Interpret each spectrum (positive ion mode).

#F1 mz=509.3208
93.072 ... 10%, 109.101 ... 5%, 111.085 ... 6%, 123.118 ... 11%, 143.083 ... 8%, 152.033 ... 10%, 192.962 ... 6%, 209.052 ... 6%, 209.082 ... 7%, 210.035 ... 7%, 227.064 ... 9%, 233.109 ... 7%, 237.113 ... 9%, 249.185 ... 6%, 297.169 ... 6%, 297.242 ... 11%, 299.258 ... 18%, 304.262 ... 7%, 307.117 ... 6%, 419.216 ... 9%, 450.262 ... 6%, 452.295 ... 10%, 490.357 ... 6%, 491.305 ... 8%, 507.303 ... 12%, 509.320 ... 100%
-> Ion formula probably C25H46N2NaO7+. Another ion of the same compound would help confirm this. RT 6.0 min.

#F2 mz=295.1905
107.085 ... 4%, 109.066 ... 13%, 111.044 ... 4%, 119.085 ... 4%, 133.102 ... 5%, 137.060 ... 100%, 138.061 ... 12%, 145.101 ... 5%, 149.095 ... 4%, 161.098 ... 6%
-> Ion C17H27O4+, likely [M+H]+ of C17H26O4; structure open. Confidence 0.84. RT 5.3 min.
Fragment ions: 109.066: C7H9O+; 111.044: C6H7O2+; 119.085: C9H11+; 133.102: C10H13+; 137.060: C8H9O2+; 145.101: C11H13+; 149.095: C10H13O+

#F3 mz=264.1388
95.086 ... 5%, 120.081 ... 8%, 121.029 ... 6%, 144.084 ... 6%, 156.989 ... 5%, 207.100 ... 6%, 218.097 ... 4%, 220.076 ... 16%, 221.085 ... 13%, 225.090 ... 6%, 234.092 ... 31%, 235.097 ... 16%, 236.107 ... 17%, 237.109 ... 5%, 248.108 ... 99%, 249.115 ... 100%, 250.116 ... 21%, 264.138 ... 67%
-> Likely calcium adduct ion: CaC14H24O2+. Confidence 0.81. RT 4.4 min.

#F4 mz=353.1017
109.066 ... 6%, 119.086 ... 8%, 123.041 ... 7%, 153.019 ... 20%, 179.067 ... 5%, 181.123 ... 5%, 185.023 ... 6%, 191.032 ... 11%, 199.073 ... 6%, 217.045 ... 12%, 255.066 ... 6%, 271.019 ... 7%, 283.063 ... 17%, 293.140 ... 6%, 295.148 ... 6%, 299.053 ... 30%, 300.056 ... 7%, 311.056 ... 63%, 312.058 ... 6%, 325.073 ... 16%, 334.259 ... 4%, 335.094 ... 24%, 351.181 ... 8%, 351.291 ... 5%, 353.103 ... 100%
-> Ion C20H17O6+, likely [M+H]+ of C20H16O6; structure open. RT 6.0 min.

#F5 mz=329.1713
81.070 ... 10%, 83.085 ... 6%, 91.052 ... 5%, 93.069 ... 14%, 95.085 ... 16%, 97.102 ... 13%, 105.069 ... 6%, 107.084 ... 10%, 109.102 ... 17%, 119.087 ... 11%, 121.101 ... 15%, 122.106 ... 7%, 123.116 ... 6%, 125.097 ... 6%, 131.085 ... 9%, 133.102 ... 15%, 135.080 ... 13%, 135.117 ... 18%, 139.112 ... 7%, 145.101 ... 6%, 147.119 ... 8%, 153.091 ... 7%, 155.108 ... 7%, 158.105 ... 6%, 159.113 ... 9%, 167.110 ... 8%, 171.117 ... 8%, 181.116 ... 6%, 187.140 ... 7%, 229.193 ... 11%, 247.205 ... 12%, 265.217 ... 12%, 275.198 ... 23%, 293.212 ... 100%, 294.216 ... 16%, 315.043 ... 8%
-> Small ions: 171.117 C13H15+, 159.113 C7H15N2O2+, 145.101 C11H13+, 139.112 C9H15O+, 135.117 C10H15+, 135.080 C9H11O+, 131.085 C10H11+, 109.102 C8H13+, 95.085 C7H11+, 93.069 C7H9+, 81.070 C6H9+. No confident formula. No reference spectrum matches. RT 5.4 min.

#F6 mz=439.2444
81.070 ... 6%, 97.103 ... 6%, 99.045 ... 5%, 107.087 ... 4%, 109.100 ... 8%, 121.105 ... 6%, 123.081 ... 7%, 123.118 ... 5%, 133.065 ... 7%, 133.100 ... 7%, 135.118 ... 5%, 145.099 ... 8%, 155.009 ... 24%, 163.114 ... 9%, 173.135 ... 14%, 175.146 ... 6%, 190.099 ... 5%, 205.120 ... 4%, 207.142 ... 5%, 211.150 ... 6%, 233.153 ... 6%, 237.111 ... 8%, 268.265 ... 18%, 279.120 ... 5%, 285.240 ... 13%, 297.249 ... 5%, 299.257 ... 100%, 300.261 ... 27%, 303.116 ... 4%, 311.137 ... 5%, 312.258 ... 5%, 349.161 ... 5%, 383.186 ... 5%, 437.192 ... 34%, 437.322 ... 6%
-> Small ions: 123.081 C8H11O+, 99.045 C5H7O2+, 81.070 C6H9+. No confident formula. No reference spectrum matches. RT 6.0 min.

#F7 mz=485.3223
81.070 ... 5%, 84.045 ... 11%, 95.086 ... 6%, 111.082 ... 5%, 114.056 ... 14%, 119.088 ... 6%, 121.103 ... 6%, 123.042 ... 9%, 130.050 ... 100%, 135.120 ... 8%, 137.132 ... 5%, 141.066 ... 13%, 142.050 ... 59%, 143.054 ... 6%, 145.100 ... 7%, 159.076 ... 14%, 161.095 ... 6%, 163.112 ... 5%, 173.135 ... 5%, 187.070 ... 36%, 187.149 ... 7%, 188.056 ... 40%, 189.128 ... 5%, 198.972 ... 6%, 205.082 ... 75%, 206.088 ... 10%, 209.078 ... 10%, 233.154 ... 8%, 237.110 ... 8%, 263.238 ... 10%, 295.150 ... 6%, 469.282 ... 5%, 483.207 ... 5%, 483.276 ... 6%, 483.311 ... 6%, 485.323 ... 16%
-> [M+H]+ of C25H44N2O7; a weak lead is O=CCCCCCCCCCCCCCCCCC(=O)NC(CCC(=O)NCC(=O)O)C(=O)O or something close to it. Likely class: Carboxylic acids and derivatives. Confidence 0.51. RT 5.7 min.
Possible structures for C25H44N2O7 [M+H]+ (probability): O=CCCCCCCCCCCCCCCCCC(=O)NC(CCC(=O)NCC(=O)O)C(=O)O (40%); none of these (60%)
Fragment ions: 81.070: C6H9+; 84.045: C4H6NO+; 95.086: C7H11+; 111.082: C7H11O+; 114.056: C5H8NO2+; 130.050: C5H8NO3+; 137.132: C10H17+; 141.066: C6H9N2O2+; 142.050: C6H8NO3+; 145.100: C11H13+; 159.076: C6H11N2O3+; 163.112: C11H15O+; 188.056: C7H10NO5+; 189.128: C13H17O+; 205.082: C7H13N2O5+; 233.154: C15H21O2+; 295.150: C11H23N2O7+; 485.323: C25H45N2O7+ precursor

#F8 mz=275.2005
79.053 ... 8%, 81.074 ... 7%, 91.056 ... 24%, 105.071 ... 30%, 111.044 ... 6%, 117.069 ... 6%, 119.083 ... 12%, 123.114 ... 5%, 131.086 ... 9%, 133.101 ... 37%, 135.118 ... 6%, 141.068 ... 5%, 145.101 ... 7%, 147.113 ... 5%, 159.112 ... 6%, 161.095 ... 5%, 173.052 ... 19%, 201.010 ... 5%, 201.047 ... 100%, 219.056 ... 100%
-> Ion formula probably C18H27O2+. This spectrum alone may not be enough to confirm it. Some main peaks are unassigned, so the spectrum may be mixed. RT 5.0 min.

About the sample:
Sample origin: Rhinoceros unicornis
Mass spectrometer: maXis
Preparation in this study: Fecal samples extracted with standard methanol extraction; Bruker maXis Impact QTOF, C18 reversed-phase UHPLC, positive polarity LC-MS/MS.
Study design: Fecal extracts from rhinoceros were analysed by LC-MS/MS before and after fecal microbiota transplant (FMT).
Method: maXis C18 UHPLC positive
Material: feces
Extract: methanol
Project: SD Zoo - Rhino FMT - Maxis
MassIVE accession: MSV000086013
